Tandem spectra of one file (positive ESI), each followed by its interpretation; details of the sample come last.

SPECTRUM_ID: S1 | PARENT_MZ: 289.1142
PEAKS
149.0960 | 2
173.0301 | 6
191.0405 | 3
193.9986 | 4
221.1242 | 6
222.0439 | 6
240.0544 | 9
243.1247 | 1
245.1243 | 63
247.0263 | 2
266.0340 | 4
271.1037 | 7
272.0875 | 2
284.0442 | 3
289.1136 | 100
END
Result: Precursor loses H2O to 271.1037, CO2 to 245.1243. Formula candidates: C10H17N4O6+ (score 0.82, explains 44%). The first would be C10H16N4O6 as [M+H]+. Assuming C10H17N4O6+: peaks explained: 271.1037 C10H15N4O5+, 245.1243 C9H17N4O4+, 191.0405 C4H7N4O5+, 173.0301 C4H5N4O4+. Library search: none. Collision energy 25.

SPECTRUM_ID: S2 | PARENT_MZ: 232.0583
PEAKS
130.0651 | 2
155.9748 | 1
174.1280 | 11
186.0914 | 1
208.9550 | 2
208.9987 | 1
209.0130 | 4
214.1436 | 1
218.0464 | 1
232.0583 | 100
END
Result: Small ions: 130.0651 C9H8N+. Possible markers: 130.0651 (indole methylene). No formula scored well. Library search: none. Collision energy 15.

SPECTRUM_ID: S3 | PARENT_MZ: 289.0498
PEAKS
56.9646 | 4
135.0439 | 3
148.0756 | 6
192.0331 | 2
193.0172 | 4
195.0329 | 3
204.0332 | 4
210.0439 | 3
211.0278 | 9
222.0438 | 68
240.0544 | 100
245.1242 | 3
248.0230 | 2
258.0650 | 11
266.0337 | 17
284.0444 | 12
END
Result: Reads as calcium adduct ion (CaC12H13N2O4+). Collision energy 30.

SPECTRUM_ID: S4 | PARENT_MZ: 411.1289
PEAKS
191.0704 | 45 C11H11O3+
217.0860 | 4 C13H13O3+
235.0966 | 100 C13H15O4+
END
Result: Tentative composition C19H23O10+. Collision energy 40.

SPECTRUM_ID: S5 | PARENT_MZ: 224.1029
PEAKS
56.9648 | 10
84.9596 | 10
110.0599 | 12 C6H8NO+
111.0443 | 13 C6H7O2+
113.9637 | 10
114.0663 | 38 C4H8N3O+
114.9483 | 30
132.9588 | 34
136.0632 | 27 C7H8N2O+•
136.0870 | 9 C7H10N3+ (loss of C3H4O3)
137.0709 | 9 C7H9N2O+ (loss of C3H5NO2)
137.9642 | 19
152.0819 | 12 C7H10N3O+ (loss of C3H4O2)
155.9749 | 29
158.9877 | 10
165.0898 | 56 C8H11N3O+•
168.0809 | 14
177.9565 | 12
178.0976 | 100 C9H12N3O+ (loss of CH2O2)
193.0848 | 22 C9H11N3O2+•
196.1081 | 9 C9H14N3O2+ (loss of CO)
224.1028 | 24 precursor
END
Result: Tentative composition C10H14N3O3+. Collision energy 40.

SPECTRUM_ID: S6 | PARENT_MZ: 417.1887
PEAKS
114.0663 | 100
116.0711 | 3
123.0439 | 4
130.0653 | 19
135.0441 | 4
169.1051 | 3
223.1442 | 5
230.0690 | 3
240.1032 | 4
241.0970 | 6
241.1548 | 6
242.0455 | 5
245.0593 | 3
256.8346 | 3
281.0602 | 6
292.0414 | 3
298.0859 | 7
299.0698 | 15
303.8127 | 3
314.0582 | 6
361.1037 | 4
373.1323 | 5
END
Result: Small ions: 130.0653 C9H8N+, 114.0663 C4H8N3O+. Possible markers: 130.0653 (indole methylene). Formula candidates: C19H25N6O5+ (score 0.23, explains 66%). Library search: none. Collision energy 30.

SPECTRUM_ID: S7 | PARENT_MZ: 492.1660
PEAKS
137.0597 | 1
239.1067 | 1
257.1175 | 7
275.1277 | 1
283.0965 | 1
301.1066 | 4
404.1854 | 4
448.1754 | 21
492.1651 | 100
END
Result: Precursor loses CO2 to 448.1754. Formula candidates: C19H30N3O10S+ (score 0.12, explains 100%). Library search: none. Collision energy 15.

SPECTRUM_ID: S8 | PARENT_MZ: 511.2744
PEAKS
267.1317 | 100 C11H20N2NaO4+
END
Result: Composition C22H40N4NaO8+; not identified further. A better scan would help confirm this. Collision energy 10.

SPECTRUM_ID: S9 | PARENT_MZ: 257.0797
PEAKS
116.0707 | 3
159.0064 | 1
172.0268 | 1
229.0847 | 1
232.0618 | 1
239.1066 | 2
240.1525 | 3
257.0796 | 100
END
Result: Precursor loses CO to 229.0847. Small ions: 116.0707 C5H10NO2+. No formula scored well. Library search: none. Collision energy 10.

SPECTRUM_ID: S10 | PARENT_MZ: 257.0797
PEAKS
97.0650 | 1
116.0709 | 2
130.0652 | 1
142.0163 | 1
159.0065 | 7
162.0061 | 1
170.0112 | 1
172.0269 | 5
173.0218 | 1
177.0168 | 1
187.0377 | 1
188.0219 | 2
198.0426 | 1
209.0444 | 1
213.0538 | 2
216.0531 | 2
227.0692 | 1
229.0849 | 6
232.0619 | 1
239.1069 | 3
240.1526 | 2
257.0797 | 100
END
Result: Precursor loses CO to 229.0849, CH2O to 227.0692. Small ions: 116.0709 C5H10NO2+, 97.0650 C6H9O+. No formula scored well. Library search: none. Collision energy 15.

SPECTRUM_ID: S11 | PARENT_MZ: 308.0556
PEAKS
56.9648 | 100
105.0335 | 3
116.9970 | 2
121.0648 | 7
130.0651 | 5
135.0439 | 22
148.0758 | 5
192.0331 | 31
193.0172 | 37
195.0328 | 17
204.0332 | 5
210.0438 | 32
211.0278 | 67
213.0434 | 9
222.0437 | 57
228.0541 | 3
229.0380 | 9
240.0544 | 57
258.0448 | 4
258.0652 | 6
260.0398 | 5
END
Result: Reads as calcium adduct ion (CaC11H14N3O5+). Collision energy 50.

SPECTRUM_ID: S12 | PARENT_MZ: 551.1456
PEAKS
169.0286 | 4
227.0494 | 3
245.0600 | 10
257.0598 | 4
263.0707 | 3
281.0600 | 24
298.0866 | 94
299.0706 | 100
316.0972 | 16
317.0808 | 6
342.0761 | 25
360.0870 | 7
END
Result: Formula candidates: C31H23N2O8+ (score 0.41, explains 100%). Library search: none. Collision energy 30.

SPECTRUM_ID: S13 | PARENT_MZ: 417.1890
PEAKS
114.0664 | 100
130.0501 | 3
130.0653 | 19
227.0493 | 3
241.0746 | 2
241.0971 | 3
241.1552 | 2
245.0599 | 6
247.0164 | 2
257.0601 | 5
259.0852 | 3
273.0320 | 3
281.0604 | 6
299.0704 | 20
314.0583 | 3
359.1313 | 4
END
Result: Small ions: 130.0653 C9H8N+, 114.0664 C4H8N3O+. Possible markers: 130.0653 (indole methylene). No formula scored well. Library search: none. Collision energy 40.

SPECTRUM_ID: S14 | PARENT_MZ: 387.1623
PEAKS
86.0601 | 8
98.9935 | 2
110.0601 | 4
129.0545 | 3
141.0185 | 3
157.0973 | 8
159.0922 | 2
177.0545 | 4 C10H9O3+
185.0710 | 2
185.0923 | 3
193.0697 | 3
193.0856 | 2
199.0218 | 2
211.1309 | 100 C10H20NaO3+
272.1396 | 5
275.1620 | 2
298.1195 | 2
317.0613 | 2
327.0793 | 2
387.1614 | 7 precursor
END
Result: Likely formula C16H28O9 ([M+Na]+, ion C16H28NaO9+). Collision energy 30.

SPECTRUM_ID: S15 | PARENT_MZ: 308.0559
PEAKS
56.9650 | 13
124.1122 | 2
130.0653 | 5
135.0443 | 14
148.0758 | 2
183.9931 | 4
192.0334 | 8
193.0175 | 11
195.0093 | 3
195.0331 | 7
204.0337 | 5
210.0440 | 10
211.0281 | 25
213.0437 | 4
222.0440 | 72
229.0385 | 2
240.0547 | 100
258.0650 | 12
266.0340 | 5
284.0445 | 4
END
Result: Reads as calcium adduct ion (CaC11H14N3O5+). Collision energy 40.

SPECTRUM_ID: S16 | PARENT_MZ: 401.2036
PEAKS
61.0396 | 5
70.0652 | 17 C4H8N+
85.0283 | 6 C4H5O2+
86.0966 | 100 C5H12N+
116.0707 | 57 C5H10NO2+
130.0650 | 14 C9H8N+
135.0437 | 8 C8H7O2+
139.0387 | 10 C7H7O3+
145.0605 | 11 C5H9N2O3+
153.0546 | 16 C8H9O3+
156.9906 | 8
173.0553 | 13 C6H9N2O4+
176.0831 | 5
207.0651 | 10 C11H11O4+
207.1490 | 9 C12H19N2O+
215.0586 | 5
225.0759 | 39 C11H13O5+
225.1104 | 54 C10H15N3O3+•
225.1602 | 7 C12H21N2O2+
257.0599 | 4
281.0589 | 4
299.0707 | 12
END
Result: Tentative composition C17H29N4O7+. Collision energy 40.

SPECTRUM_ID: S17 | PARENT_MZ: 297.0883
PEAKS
61.0396 | 11
70.0650 | 12 C4H8N+
84.0810 | 66 C5H10N+
85.0284 | 12 C4H5O2+
95.0128 | 9 C5H3O2+
121.0286 | 100 C7H5O2+
126.0550 | 15 C6H8NO2+
130.0651 | 22 C9H8N+
138.0527 | 8 C5H9NNaO2+
141.0183 | 20 C6H5O4+
142.0177 | 11 C2H8NO4S+
158.0124 | 8
162.1023 | 9
163.1059 | 14
172.0402 | 9 C5H11NNaO2S+
181.9926 | 9
200.0352 | 66 C6H11NNaO3S+ (loss of C5H7NO)
209.1287 | 28 C11H17N2O2+ (loss of HNaO2S)
213.0426 | 8
247.0476 | 14
249.0435 | 20
297.0881 | 28 precursor
END
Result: Likely formula C11H18N2O4S ([M+Na]+, ion C11H18N2NaO4S+). Class: Carboxylic acids and derivatives. A better scan would help confirm this. Collision energy 40.
Structure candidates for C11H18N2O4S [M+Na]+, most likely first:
  CSCCC(NC=O)C(=O)N1CCCC1C(=O)O (in silico) (0.20)
  none of these (0.80)

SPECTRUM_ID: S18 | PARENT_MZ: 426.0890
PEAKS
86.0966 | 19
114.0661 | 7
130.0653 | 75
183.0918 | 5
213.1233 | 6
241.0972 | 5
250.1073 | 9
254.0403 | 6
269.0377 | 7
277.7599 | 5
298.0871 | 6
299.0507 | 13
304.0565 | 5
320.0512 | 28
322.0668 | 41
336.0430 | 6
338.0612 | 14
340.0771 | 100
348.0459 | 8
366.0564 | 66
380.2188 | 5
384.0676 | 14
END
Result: Formula candidates: C18H21ClN3O5S+ (score 0.59, explains 97%); C19H21KN3O4S+ (score 0.09, explains 100%). The first would be C18H20ClN3O5S as [M+H]+. Assuming C18H21ClN3O5S+: assigned ions: 384.0676 C17H19ClNO5S+, 366.0564 C17H17ClNO4S+, 348.0459 C17H15ClNO3S+, 340.0771 C16H19ClNO3S+, 338.0612 C16H17ClNO3S+, 336.0430 C11H15ClN3O5S+, 322.0668 C16H17ClNO2S+, 320.0512 C16H15ClNO2S+, 304.0565 C16H15ClNOS+, 299.0507 C14H16ClO3S+, 269.0377 C16H10ClO2+, 254.0403 C12H13ClNOS+, 250.1073 C13H16NO4+, 241.0972 C14H13N2O2+, 213.1233 C10H17N2O3+, 183.0918 C12H11N2+, 130.0653 C9H8N+, 114.0661 C4H8N3O+, 86.0966 C5H12N+. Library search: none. Collision energy 30.

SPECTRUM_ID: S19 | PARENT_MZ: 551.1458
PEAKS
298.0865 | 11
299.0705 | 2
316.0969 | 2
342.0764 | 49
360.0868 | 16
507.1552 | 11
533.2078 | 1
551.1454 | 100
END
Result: Precursor loses CO2 to 507.1552. Formula candidates: C31H23N2O8+ (score 0.44, explains 88%). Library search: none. Collision energy 15.

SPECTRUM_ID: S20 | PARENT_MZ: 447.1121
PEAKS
271.0792 | 100 C10H16NaO7+
447.1116 | 15 precursor
END
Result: Tentative composition C16H24NaO13+. A better scan would help confirm this. Collision energy 20.

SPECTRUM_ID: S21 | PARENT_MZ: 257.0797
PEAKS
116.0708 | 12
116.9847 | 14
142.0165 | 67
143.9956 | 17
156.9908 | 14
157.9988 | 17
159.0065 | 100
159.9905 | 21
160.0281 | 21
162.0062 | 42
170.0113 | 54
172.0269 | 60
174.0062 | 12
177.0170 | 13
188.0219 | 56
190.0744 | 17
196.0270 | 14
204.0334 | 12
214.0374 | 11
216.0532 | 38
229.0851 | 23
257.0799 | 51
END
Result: Precursor loses CO to 229.0851. Small ions: 116.0708 C5H10NO2+. No formula scored well. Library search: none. Collision energy 30.

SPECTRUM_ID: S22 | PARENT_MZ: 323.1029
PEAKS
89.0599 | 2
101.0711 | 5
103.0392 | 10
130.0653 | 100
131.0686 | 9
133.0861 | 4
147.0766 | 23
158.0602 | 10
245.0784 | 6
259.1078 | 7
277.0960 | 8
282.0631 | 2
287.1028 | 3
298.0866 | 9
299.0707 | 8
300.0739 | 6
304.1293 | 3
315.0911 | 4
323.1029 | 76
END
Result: Formula candidates: C18H15N2O4+ (score 0.91, explains 59%). The first would be C18H14N2O4 as [M+H]+. Assuming C18H15N2O4+: main product ions: 158.0602 C10H8NO+, 130.0653 C9H8N+, 103.0392 C4H7O3+. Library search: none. Collision energy 15.

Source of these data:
Source given for the study: Homo sapiens
Dataset: Recurrent unidentified spectra of human urine (consensus spectra)
